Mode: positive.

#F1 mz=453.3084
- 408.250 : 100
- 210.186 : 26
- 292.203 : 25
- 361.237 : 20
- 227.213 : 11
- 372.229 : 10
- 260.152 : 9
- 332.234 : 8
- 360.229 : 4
Neutral losses: C2H7N to 408.250. Candidate ion formulas, none certain: C23H41N4O5+, score 0.26. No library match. RT = 6.7 min

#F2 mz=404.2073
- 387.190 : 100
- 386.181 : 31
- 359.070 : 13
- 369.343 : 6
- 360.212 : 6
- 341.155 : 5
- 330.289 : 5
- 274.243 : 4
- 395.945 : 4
Ion formula probably C22H30NO6+. This scan alone may not settle the call. Some main peaks are unassigned, so the spectrum may be mixed. RT = 6.3 min

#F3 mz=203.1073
- 203.107 : 100 <C13H15O2+ precursor>
- 175.076 : 21 <C11H11O2+ (C2H4 lost)>
- 142.159 : 9
- 147.081 : 3 <C10H11O+ (C3H4O lost)>
- 175.112 : 3 <C12H15O+ (CO lost)>
- 128.954 : 2
- 143.163 : 2
- 133.065 : 2 <C9H9O+ (C4H6O lost)>
- 155.131 : 1
- 161.097 : 1 <C11H13O+ (C2H2O lost)>
Ion formula probably C13H15O2+. The call may need more than this one scan. Estimated probability 0.69. RT = 6.5 min

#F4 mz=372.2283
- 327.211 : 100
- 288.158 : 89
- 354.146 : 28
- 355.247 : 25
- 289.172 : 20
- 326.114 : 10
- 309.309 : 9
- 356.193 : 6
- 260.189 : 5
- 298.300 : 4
Ion formula probably C21H30N3O3+. This scan alone may not settle the call. Some main peaks are unassigned, so the spectrum may be mixed. RT = 6.4 min

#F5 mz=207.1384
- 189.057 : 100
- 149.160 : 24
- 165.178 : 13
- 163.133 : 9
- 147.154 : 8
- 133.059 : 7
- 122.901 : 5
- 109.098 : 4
Composition C13H19O2+; not identified further. This scan alone may not settle the call. Some main peaks are unassigned, so the spectrum may be mixed. RT = 5.7 min

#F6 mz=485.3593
- 302.209 : 100
- 102.072 : 12
- 424.332 : 10 <C24H44N2O4+•>
- 184.154 : 9
- 303.235 : 8
- 425.346 : 4
[M+H]+ of C26H48N2O6; best candidate, uncertain: CC1(C)CC(OC(=O)CCC(=O)OC2CC(C)(C)N(CCO)C(C)(C)C2)CC(C)(C)N1CCO. This scan alone may not settle the call. Estimated probability 0.67. RT = 5.3 min.
Structure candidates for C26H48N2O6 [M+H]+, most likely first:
CC1(C)CC(OC(=O)CCC(=O)OC2CC(C)(C)N(CCO)C(C)(C)C2)CC(C)(C)N1CCO (67%)
CCON1C(C)(C)CC(OC(=O)CCC(=O)OC2CC(C)(C)N(OCC)C(C)(C)C2)CC1(C)C (4%)
something else (29%)

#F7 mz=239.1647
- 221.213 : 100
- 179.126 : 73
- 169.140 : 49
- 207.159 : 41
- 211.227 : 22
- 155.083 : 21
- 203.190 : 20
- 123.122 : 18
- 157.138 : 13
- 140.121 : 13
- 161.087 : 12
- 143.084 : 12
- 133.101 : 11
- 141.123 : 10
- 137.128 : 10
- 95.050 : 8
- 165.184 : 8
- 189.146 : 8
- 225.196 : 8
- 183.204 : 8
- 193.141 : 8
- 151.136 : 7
Composition C14H23O3+; not identified further. This scan alone may not settle the call. Some main peaks are unassigned, so the spectrum may be mixed. RT = 5.1 min

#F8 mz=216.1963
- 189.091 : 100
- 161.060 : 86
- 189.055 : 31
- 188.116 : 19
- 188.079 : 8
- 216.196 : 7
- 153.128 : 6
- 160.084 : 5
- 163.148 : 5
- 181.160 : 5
Composition C12H26NO2+; not identified further. Some main peaks are unassigned, so the spectrum may be mixed. RT = 5.6 min

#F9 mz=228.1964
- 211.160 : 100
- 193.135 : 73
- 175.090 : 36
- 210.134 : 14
Composition C13H26NO2+; not identified further. This scan alone may not settle the call. Some main peaks are unassigned, so the spectrum may be mixed. RT = 5.5 min

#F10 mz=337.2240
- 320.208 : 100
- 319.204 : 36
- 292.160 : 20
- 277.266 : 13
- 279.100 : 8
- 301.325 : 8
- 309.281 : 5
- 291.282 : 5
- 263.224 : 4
Ion formula probably C17H29N4O3+. This scan alone may not settle the call. Some main peaks are unassigned, so the spectrum may be mixed. RT = 5.9 min

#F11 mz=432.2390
- 105.070 : 100 <C8H9+>
- 121.065 : 38 <C8H9O+>
- 274.099 : 14
- 129.055 : 8 <C6H9O3+>
- 147.065 : 8 <C6H11O4+>
- 275.103 : 6
- 267.123 : 6 <C14H19O5+>
Ion formula probably C24H34NO6+. Estimated probability 0.85. RT = 6.2 min

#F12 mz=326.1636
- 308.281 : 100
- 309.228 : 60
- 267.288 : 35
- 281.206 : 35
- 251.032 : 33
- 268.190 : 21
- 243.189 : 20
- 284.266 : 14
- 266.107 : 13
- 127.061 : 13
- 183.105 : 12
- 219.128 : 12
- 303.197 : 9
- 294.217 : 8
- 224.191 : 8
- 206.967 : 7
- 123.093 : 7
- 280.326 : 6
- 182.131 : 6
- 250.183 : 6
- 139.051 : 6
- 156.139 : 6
Fragments with one fitting formula: 156.139 C9H18NO+, 139.051 C6H7N2O2+. Formula: undetermined. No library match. RT = 6.4 min

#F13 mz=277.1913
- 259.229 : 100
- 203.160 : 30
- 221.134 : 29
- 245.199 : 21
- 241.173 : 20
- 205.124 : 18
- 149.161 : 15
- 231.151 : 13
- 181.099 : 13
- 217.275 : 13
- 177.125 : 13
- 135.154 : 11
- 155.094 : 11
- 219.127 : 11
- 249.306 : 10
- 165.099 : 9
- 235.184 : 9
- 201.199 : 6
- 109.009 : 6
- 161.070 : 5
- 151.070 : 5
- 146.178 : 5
Ion formula probably C16H25N2O2+. Some main peaks are unassigned, so the spectrum may be mixed. RT = 6.2 min

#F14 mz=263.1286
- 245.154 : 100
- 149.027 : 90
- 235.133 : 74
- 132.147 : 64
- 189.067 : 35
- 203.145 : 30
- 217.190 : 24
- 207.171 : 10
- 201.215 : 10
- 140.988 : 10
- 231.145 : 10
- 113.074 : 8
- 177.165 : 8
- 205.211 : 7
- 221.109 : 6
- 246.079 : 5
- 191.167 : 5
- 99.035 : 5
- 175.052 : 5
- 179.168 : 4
Ion formula probably C15H19O4+. This scan alone may not settle the call. Some main peaks are unassigned, so the spectrum may be mixed. RT = 6.6 min

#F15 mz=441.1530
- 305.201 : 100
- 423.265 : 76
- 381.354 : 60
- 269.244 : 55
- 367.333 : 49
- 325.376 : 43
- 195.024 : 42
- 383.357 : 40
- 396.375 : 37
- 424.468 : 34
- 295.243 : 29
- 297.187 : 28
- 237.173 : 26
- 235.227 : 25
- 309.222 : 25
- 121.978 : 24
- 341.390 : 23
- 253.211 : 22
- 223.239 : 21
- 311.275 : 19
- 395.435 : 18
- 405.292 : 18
Ion formula probably C22H26NaO8+. Some main peaks are unassigned, so the spectrum may be mixed. RT = 5.8 min

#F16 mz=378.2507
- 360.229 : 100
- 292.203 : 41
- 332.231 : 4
Ion formula probably C19H32N5O3+. Another ion of the same compound would help confirm this. RT = 5.9 min

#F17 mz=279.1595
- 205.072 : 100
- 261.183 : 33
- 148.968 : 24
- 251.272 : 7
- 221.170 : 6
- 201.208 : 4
Composition C16H23O4+; not identified further. This scan alone may not settle the call. Some main peaks are unassigned, so the spectrum may be mixed. RT = 5.2 min

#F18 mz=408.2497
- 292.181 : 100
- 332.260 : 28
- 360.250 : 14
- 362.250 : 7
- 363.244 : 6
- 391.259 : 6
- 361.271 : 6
Candidate ion formulas, none certain: C21H34N3O5+, score 0.30. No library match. RT = 6.6 min

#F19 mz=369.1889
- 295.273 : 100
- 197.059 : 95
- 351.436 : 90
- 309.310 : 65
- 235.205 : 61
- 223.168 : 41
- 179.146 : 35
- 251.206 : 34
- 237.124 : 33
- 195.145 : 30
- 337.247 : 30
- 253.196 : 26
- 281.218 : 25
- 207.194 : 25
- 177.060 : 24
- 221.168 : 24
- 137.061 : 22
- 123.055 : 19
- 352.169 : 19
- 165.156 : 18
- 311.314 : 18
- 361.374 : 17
Ion formula probably C17H30NaO7+. This scan alone may not settle the call. Some main peaks are unassigned, so the spectrum may be mixed. RT = 5.3 min

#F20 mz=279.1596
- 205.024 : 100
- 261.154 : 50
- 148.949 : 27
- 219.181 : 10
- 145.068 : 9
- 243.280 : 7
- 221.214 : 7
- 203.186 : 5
Composition C16H23O4+; not identified further. This scan alone may not settle the call. Some main peaks are unassigned, so the spectrum may be mixed. RT = 6.3 min

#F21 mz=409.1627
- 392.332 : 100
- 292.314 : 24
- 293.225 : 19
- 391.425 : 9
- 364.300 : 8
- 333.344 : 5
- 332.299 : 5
Ion formula probably C22H26NaO6+. Another ion of the same compound would help confirm this. Some main peaks are unassigned, so the spectrum may be mixed. RT = 6.3 min

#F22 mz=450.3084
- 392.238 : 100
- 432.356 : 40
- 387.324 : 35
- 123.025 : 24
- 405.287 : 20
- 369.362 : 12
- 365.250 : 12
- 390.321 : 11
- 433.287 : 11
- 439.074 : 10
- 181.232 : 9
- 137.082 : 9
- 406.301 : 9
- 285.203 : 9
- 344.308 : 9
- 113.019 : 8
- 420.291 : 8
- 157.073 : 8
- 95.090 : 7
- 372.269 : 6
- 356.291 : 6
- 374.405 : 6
Neutral losses: CH3NO to 405.287. Fragments with one fitting formula: 137.082 C6H9N4+. Formula: undetermined. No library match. RT = 5.8 min

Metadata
Organism: Homo sapiens
Acquired on: LTQ Orbitrap Velos
Treatment: icMERS-CoV infection
Material: primary lung fibroblasts
Method: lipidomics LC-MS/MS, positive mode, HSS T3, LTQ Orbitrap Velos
Time: 12 h
Study: Primary human fibroblasts lipidome response to an icMERS coronavirus
Accession: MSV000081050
